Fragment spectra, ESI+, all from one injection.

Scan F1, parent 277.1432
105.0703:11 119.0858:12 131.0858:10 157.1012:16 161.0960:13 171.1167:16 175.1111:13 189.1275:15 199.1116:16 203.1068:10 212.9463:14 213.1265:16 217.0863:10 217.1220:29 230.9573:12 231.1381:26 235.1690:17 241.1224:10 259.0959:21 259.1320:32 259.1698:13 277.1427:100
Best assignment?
Composition C16H21O4+; not identified further. RT = 6.6 min.
Annotated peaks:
- 277.1427 = C16H21O4+ (precursor)
- 241.1224 = C16H17O2+
- 231.1381 = C15H19O2+
- 217.1220 = C14H17O2+
- 217.0863 = C13H13O3+
- 203.1068 = C13H15O2+
- 199.1116 = C14H15O+
- 189.1275 = C13H17O+
- 171.1167 = C13H15+
- 161.0960 = C11H13O+
- 157.1012 = C12H13+
- 131.0858 = C10H11+
- 119.0858 = C9H11+
- 105.0703 = C8H9+

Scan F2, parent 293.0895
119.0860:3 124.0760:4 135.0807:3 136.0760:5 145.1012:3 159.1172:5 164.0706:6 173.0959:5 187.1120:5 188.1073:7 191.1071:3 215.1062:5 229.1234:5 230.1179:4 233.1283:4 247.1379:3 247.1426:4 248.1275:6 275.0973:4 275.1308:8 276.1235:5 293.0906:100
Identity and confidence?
Composition C15H14N2NaO3+; not identified further. This ion alone may not settle the call. RT = 4.8 min

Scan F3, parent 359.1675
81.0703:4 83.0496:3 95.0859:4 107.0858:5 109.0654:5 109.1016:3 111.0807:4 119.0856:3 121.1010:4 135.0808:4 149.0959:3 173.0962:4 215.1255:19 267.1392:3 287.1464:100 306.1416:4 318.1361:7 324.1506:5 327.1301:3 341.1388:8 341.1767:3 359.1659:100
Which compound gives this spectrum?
Candidate ion formulas, none certain: C15H28NaO8+, score 0.24. By mass alone: 107.0858 C8H11+. RT = 5.5 min

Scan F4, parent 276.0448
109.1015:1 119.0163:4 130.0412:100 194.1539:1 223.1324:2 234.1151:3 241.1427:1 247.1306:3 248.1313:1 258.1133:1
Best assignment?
Tentative composition C9H11FN3O4S+. RT = 4.0 min.
Candidates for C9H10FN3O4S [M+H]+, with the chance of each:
- COC(=O)C1OC(n2cc(F)c(N)nc2=O)CS1 (in silico) (0.17)
- other (0.83)
Annotated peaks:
- 119.0163 = C4H7O2S+

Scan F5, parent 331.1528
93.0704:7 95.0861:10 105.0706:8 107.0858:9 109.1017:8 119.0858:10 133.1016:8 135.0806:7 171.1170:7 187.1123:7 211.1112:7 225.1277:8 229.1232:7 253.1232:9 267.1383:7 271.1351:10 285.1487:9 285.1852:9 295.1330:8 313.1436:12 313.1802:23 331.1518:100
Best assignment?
Neutral losses: H2O to 313.1436, 2 H2O to 295.1330, CH2O2 to 285.1487, CH2O2 + H2O to 267.1383. By mass alone: 171.1170 C13H15+, 135.0806 C9H11O+, 119.0858 C9H11+, 109.1017 C8H13+, 107.0858 C8H11+, 105.0706 C8H9+, 95.0861 C7H11+, 93.0704 C7H9+. RT = 8.1 min

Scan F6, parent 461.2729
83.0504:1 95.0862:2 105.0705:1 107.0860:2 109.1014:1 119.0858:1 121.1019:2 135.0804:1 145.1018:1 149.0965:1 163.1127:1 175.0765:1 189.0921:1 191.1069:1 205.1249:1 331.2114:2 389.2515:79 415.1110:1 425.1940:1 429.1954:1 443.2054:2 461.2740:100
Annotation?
Tentative composition C21H42NaO9+. This ion alone may not settle the call. RT = 7.1 min.
Annotated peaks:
- 461.2740 = C21H42NaO9+ (precursor)
- 389.2515 = C18H38NaO7+

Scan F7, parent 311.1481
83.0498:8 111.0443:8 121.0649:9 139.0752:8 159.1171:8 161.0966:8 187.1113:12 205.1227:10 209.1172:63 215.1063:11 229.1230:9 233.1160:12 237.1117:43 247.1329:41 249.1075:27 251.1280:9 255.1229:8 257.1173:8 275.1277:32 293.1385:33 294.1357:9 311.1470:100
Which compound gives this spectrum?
Neutral losses: H2O to 293.1385, 2 H2O to 275.1277, C2H4O2 to 251.1280, CH2O2 + H2O to 247.1329. By mass alone: 159.1171 C12H15+, 121.0649 C8H9O+, 111.0443 C6H7O2+, 83.0498 C5H7O+. RT = 4.5 min

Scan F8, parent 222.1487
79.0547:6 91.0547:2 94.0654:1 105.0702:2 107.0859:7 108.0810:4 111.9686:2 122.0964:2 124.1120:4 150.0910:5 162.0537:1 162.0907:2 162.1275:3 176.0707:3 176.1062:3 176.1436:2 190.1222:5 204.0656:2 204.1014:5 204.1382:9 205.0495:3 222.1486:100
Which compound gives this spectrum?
Composition C13H20NO2+; not identified further. A better scan would help confirm this. RT = 3.7 min.
Annotated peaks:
- 222.1486 = C13H20NO2+ (precursor)
- 204.1382 = C13H18NO+
- 190.1222 = C12H16NO+
- 176.1436 = C12H18N+
- 162.1275 = C11H16N+
- 150.0910 = C9H12NO+
- 124.1120 = C8H14N+
- 122.0964 = C8H12N+
- 108.0810 = C7H10N+
- 107.0859 = C8H11+
- 105.0702 = C8H9+
- 94.0654 = C6H8N+
- 91.0547 = C7H7+
- 79.0547 = C6H7+

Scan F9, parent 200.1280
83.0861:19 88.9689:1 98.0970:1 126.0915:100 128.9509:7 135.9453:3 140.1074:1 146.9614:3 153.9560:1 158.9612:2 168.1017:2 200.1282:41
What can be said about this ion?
Ion C10H18NO3+, likely [M+H]+ of C10H17NO3; structure open. RT = 5.3 min.
Annotated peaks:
- 200.1282 = C10H18NO3+ (precursor)
- 126.0915 = C7H12NO+
- 83.0861 = C6H11+

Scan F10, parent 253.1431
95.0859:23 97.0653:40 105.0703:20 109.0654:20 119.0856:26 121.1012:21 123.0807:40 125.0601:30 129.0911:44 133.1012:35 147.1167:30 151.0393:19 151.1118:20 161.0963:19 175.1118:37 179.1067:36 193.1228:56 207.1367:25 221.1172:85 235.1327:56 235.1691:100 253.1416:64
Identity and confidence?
Neutral losses: H2O to 235.1327, CH4O to 221.1172, C2H4O2 to 193.1228, C5H8O4 to 121.1012. By mass alone: 147.1167 C11H15+, 129.0911 C7H13O2+, 125.0601 C7H9O2+, 123.0807 C8H11O+, 121.1012 C9H13+, 119.0856 C9H11+, 109.0654 C7H9O+, 105.0703 C8H9+, 97.0653 C6H9O+, 95.0859 C7H11+. RT = 8.4 min

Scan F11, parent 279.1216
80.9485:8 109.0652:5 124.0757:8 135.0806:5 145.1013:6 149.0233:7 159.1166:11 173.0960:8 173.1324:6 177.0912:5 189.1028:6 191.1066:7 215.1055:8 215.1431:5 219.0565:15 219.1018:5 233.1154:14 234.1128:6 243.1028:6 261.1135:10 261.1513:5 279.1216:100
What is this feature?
Neutral losses: C2H4O2 to 219.1018, CH2O2 + H2O to 215.1055. By mass alone: 173.1324 C13H17+, 159.1166 C12H15+, 145.1013 C11H13+, 135.0806 C9H11O+, 109.0652 C7H9O+. RT = 4.5 min

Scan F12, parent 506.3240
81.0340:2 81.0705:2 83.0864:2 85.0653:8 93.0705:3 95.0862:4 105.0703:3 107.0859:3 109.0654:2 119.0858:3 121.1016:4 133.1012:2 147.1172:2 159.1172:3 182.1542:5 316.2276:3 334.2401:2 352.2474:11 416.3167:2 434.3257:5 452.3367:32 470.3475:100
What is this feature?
Neutral losses: HCl to 470.3475. By mass alone: 85.0653 C5H9O+. RT = 6.9 min

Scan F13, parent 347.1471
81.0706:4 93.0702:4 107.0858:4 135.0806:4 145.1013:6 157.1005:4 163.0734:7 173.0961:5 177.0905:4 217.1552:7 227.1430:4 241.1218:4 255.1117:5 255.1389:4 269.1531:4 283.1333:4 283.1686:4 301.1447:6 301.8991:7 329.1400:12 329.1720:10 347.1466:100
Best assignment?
By mass alone: 145.1013 C11H13+, 135.0806 C9H11O+, 107.0858 C8H11+, 93.0702 C7H9+, 81.0706 C6H9+. RT = 6.1 min

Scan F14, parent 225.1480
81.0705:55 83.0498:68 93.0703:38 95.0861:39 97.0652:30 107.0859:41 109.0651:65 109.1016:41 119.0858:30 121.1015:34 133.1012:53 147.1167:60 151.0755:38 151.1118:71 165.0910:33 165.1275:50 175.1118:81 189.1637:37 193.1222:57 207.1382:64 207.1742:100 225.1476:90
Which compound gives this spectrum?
Neutral losses: H2O to 207.1382, CH4O to 193.1222, C2H4O2 to 165.1275. By mass alone: 147.1167 C11H15+, 121.1015 C9H13+, 119.0858 C9H11+, 109.1016 C8H13+, 109.0651 C7H9O+, 107.0859 C8H11+, 97.0652 C6H9O+, 95.0861 C7H11+, 93.0703 C7H9+, 83.0498 C5H7O+, 81.0705 C6H9+. RT = 7.8 min

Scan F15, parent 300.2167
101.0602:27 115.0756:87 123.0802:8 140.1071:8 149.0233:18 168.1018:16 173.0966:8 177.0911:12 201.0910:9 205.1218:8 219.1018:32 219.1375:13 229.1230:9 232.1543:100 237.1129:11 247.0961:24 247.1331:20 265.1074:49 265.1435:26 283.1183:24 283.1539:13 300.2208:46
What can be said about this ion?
Tentative composition C16H30NO4+. RT = 5.2 min

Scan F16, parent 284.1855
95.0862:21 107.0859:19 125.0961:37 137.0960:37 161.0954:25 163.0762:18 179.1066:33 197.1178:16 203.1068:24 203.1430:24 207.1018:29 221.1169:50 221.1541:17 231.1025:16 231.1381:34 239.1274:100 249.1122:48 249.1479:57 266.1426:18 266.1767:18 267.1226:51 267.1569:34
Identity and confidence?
Ion C15H26NO4+, likely [M+NH4]+ of C15H22O4; structure open. RT = 6.0 min.
Annotated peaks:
- 266.1767 = C15H24NO3+
- 239.1274 = C13H19O4+
- 231.1381 = C15H19O2+
- 221.1541 = C14H21O2+
- 221.1169 = C13H17O3+
- 207.1018 = C12H15O3+
- 203.1430 = C14H19O+
- 203.1068 = C13H15O2+
- 197.1178 = C11H17O3+
- 179.1066 = C11H15O2+
- 137.0960 = C9H13O+
- 125.0961 = C8H13O+
- 107.0859 = C8H11+
- 95.0862 = C7H11+

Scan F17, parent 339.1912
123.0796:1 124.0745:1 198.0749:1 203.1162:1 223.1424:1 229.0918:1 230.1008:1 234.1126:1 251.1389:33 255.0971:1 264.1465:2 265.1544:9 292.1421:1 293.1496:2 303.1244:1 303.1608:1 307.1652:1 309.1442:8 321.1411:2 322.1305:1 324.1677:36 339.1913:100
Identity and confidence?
Tentative composition C17H27N2O5+. RT = 4.1 min.
Annotated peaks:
- 339.1913 = C17H27N2O5+ (precursor)
- 324.1677 = C16H24N2O5+•
- 309.1442 = C15H21N2O5+
- 293.1496 = C15H21N2O4+
- 265.1544 = C14H21N2O3+
- 251.1389 = C13H19N2O3+

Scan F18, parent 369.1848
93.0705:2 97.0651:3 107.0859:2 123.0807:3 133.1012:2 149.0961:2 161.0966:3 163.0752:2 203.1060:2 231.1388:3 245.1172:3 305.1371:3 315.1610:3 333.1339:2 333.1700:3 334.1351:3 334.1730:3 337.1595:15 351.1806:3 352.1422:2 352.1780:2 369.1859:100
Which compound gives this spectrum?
[M+Na]+ of C13H26N6O5; best candidate, uncertain: COCNc1nc(N(COC)COC)nc(N(COC)COC)n1. This ion alone may not settle the call. RT = 5.7 min.
Annotated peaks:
- 369.1859 = C13H26N6NaO5+ (precursor)
- 337.1595 = C12H22N6NaO4+
- 203.1060 = C11H13N3O+•
- 123.0807 = C8H11O+
- 107.0859 = C8H11+
- 97.0651 = C6H9O+
- 93.0705 = C7H9+

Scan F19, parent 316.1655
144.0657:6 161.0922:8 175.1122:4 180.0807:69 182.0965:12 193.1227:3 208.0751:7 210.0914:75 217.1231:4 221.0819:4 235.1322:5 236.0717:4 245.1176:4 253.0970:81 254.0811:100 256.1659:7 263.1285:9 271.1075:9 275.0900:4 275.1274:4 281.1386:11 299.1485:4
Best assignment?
Candidate ion formulas, none certain: C17H22N3O3+, score 0.54. If right, neutral C17H21N3O3, [M+H]+. Assuming C17H22N3O3+: peaks explained: 271.1075 C15H15N2O3+, 253.0970 C15H13N2O2+, 245.1176 C15H17O3+, 217.1231 C14H17O2+, 210.0914 C14H12NO+, 182.0965 C13H12N+, 180.0807 C13H10N+, 161.0922 C6H13N2O3+, 144.0657 C6H10NO3+. RT = 4.8 min

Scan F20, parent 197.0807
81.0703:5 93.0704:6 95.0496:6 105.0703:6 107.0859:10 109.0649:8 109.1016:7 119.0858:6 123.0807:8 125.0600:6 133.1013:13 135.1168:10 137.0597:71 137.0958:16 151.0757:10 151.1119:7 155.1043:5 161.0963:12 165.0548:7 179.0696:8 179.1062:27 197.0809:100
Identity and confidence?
Ion C10H13O4+, likely [M+H]+ of C10H12O4; structure open. RT = 4.1 min.
Annotated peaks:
- 197.0809 = C10H13O4+ (precursor)
- 165.0548 = C9H9O3+
- 151.0757 = C9H11O2+
- 137.0597 = C8H9O2+
- 125.0600 = C7H9O2+
- 123.0807 = C8H11O+
- 119.0858 = C9H11+
- 109.1016 = C8H13+
- 109.0649 = C7H9O+
- 107.0859 = C8H11+
- 105.0703 = C8H9+
- 95.0496 = C6H7O+
- 93.0704 = C7H9+
- 81.0703 = C6H9+

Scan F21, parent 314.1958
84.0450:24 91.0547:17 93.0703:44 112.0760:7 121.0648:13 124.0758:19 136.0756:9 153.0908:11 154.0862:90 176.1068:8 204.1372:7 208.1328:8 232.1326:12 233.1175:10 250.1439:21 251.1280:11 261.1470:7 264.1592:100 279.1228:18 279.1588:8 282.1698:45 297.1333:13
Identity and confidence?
Tentative composition C16H28NO5+. RT = 5.4 min.
Annotated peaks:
- 282.1698 = C15H24NO4+
- 279.1588 = C16H23O4+
- 264.1592 = C15H22NO3+
- 251.1280 = C14H19O4+
- 250.1439 = C14H20NO3+
- 233.1175 = C14H17O3+
- 208.1328 = C12H18NO2+
- 154.0862 = C8H12NO2+
- 153.0908 = C9H13O2+
- 136.0756 = C8H10NO+
- 124.0758 = C7H10NO+
- 121.0648 = C8H9O+
- 112.0760 = C6H10NO+
- 93.0703 = C7H9+
- 91.0547 = C7H7+
- 84.0450 = C4H6NO+

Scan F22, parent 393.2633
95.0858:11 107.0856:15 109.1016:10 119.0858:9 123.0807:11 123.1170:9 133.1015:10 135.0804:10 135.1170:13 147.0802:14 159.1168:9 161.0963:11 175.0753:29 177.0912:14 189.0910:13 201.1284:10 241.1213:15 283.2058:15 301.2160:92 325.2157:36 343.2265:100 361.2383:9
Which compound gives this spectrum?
Ion C23H37O5+, likely [M+H]+ of C23H36O5; structure open. RT = 8.4 min.
Annotated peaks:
- 361.2383 = C22H33O4+
- 343.2265 = C22H31O3+
- 325.2157 = C22H29O2+
- 301.2160 = C20H29O2+
- 283.2058 = C20H27O+
- 201.1284 = C14H17O+
- 189.0910 = C12H13O2+
- 177.0912 = C11H13O2+
- 175.0753 = C11H11O2+
- 161.0963 = C11H13O+
- 159.1168 = C12H15+
- 147.0802 = C10H11O+
- 135.1170 = C10H15+
- 135.0804 = C9H11O+
- 123.1170 = C9H15+
- 123.0807 = C8H11O+
- 119.0858 = C9H11+
- 109.1016 = C8H13+
- 107.0856 = C8H11+
- 95.0858 = C7H11+

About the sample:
Source given for the study: environmental samples
Instrument: Q Exactive
Preparation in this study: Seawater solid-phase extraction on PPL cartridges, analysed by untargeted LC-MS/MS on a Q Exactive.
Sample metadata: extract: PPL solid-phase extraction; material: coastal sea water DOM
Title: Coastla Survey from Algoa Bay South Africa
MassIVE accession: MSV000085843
